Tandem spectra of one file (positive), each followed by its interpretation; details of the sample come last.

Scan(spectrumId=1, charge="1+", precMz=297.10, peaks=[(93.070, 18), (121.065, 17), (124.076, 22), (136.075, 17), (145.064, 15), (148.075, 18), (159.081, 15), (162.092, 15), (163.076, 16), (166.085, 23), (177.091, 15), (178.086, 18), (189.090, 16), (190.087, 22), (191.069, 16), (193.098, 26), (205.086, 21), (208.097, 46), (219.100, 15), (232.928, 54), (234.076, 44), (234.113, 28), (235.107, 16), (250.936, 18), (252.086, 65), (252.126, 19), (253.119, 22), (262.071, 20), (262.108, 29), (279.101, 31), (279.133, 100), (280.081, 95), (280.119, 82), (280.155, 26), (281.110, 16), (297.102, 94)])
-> Small ions: 124.076 C7H10NO+, 93.070 C7H9+. Observed at 1.6 min.

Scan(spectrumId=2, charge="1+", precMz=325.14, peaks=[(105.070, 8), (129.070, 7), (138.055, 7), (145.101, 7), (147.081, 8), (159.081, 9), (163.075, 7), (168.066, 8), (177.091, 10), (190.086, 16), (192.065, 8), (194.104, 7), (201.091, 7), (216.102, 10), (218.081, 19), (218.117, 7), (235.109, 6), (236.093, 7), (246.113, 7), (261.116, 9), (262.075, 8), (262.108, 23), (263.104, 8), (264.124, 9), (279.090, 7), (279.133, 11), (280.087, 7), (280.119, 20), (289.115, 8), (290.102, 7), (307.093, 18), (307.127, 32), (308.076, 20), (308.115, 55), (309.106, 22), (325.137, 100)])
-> Small ions: 168.066 C8H10NO3+, 145.101 C11H13+, 138.055 C7H8NO2+, 129.070 C10H9+, 105.070 C8H9+. Observed at 1.5 min.

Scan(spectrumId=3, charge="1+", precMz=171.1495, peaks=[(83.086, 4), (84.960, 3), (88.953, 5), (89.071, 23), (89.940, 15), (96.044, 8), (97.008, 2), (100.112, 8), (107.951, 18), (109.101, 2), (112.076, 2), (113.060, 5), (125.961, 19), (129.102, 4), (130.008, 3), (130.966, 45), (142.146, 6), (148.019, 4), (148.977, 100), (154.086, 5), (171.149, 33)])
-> Small ions: 100.112 C6H14N+, 89.071 C3H9N2O+. Observed at 1.6 min.

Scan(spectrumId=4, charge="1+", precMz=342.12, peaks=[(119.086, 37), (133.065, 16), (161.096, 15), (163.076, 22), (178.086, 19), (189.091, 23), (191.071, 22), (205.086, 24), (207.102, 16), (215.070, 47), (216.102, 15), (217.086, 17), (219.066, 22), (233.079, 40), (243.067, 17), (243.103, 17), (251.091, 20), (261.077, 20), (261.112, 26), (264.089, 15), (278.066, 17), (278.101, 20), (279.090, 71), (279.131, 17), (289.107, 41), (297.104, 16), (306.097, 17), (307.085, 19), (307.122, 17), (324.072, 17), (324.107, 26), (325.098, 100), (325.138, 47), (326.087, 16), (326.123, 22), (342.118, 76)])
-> Small ions: 119.086 C9H11+. Observed at 1.6 min.

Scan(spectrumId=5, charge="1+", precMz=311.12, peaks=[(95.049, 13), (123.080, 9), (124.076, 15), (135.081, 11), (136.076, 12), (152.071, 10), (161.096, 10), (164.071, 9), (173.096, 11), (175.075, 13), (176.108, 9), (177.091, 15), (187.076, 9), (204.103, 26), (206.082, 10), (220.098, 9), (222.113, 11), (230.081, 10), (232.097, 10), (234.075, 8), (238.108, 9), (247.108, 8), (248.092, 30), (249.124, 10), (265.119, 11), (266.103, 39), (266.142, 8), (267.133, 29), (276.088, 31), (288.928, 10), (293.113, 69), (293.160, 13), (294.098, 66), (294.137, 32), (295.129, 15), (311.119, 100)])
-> Small ions: 152.071 C8H10NO2+, 136.076 C8H10NO+, 124.076 C7H10NO+, 95.049 C6H7O+. Commonly read as 136.076 (tyrosine immonium), though other structures fit. Observed at 1.6 min.

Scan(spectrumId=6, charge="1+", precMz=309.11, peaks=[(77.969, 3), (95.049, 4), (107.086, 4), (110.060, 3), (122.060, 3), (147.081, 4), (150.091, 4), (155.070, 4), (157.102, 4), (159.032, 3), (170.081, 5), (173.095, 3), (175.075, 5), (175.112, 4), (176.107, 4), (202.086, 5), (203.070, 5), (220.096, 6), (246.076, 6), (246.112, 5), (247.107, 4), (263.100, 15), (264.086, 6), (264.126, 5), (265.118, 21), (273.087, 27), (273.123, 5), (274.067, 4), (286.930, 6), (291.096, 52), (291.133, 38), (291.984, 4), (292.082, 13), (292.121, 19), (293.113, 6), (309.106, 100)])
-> Small ions: 170.081 C8H12NO3+, 157.102 C12H13+, 107.086 C8H11+. Observed at 1.5 min.

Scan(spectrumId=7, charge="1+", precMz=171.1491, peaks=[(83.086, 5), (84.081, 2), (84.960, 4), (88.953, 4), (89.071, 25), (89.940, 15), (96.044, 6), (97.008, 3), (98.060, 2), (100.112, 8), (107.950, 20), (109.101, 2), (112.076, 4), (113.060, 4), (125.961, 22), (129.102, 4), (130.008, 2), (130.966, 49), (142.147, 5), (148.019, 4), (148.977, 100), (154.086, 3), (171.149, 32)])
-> Small ions: 100.112 C6H14N+, 89.071 C3H9N2O+. Observed at 1.5 min.

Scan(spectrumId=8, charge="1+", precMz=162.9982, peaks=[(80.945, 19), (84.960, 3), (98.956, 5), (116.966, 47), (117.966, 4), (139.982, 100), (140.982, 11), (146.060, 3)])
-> Reads as inorganic or metal-containing ion. Observed at 1.6 min.

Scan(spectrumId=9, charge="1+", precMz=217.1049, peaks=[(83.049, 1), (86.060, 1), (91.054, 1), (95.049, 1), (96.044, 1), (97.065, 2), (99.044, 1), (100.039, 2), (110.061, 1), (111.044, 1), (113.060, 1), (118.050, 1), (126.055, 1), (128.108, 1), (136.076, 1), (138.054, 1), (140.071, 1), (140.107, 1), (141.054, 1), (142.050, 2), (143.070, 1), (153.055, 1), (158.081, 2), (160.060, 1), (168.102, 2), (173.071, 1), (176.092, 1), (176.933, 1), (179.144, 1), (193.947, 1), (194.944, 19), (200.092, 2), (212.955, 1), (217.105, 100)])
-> Reads as inorganic or metal-containing ion. This scan alone may not settle the call. Observed at 1.5 min.

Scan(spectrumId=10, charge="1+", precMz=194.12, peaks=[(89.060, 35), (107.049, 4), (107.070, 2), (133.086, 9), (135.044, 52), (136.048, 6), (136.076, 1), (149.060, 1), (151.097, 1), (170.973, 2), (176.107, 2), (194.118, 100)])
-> Small ions: 89.060 C4H9O2+. Commonly read as 89.060 (polyethylene glycol unit), though other structures fit. Observed at 1.6 min.

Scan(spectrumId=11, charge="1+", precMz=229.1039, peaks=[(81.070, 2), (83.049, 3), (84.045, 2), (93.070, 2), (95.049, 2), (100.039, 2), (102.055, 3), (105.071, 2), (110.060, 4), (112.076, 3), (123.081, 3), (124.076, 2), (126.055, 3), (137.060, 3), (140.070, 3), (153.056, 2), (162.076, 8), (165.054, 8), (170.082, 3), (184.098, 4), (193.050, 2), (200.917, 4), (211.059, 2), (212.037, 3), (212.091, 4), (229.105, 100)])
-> Small ions: 105.071 C8H9+, 93.070 C7H9+. Observed at 1.5 min.

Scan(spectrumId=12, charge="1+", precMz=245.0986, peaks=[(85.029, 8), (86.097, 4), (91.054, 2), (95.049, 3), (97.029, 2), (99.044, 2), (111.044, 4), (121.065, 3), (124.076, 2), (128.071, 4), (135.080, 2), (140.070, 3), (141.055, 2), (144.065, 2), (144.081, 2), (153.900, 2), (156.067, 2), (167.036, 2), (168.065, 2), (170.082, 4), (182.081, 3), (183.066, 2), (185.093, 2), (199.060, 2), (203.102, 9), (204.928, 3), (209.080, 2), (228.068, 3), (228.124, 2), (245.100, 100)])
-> Small ions: 121.065 C8H9O+, 91.054 C7H7+. Commonly read as 91.054 (benzyl or tropylium), though other structures fit. Observed at 1.5 min.

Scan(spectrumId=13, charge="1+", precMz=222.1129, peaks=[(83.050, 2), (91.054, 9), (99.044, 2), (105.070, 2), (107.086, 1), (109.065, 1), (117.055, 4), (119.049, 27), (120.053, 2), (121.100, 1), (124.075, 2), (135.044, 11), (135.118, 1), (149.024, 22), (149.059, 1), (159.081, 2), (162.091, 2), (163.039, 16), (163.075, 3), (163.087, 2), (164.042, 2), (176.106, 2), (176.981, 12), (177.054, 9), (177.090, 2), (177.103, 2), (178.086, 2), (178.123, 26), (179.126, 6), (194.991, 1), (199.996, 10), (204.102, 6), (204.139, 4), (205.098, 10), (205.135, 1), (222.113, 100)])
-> Small ions: 117.055 C5H9O3+, 109.065 C7H9O+, 107.086 C8H11+, 105.070 C8H9+, 99.044 C5H7O2+, 91.054 C7H7+, 83.050 C5H7O+. Commonly read as 91.054 (benzyl or tropylium), though other structures fit. Observed at 1.6 min.

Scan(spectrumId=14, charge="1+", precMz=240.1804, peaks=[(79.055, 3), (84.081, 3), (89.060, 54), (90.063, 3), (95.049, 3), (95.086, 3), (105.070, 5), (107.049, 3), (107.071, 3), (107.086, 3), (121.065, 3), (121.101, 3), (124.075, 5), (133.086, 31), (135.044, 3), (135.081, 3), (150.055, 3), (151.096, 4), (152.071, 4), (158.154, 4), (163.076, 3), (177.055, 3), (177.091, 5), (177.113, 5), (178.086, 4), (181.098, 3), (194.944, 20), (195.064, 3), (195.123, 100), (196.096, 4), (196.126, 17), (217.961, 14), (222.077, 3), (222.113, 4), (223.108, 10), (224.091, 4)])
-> Unassigned. Observed at 1.6 min.

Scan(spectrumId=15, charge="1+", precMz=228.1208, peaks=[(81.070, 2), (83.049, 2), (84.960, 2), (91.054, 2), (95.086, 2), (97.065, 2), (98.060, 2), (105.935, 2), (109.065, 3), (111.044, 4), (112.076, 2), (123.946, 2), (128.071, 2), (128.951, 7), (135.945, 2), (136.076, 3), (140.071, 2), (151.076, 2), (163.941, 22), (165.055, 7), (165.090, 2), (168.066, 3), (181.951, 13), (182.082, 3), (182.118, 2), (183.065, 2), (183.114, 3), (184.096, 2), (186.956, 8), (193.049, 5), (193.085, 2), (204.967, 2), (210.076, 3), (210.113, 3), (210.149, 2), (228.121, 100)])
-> Reads as inorganic or metal-containing ion. This scan alone may not settle the call. Observed at 1.6 min.

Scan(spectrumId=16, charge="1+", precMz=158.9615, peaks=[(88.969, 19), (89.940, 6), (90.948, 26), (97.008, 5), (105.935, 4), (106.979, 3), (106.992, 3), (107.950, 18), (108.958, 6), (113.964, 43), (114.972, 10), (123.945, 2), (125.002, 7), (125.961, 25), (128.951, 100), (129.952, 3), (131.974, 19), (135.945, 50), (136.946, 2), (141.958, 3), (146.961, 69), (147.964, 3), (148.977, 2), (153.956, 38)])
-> Reads as inorganic or metal-containing ion. Observed at 1.6 min.

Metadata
Source given for the study: environmental samples
Mass spectrometer: Q Exactive
Preparation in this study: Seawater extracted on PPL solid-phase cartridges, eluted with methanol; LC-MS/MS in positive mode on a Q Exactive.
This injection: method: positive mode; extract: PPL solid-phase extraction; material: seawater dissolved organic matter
Title: Marine DOM Hawaii K-Bay Survey
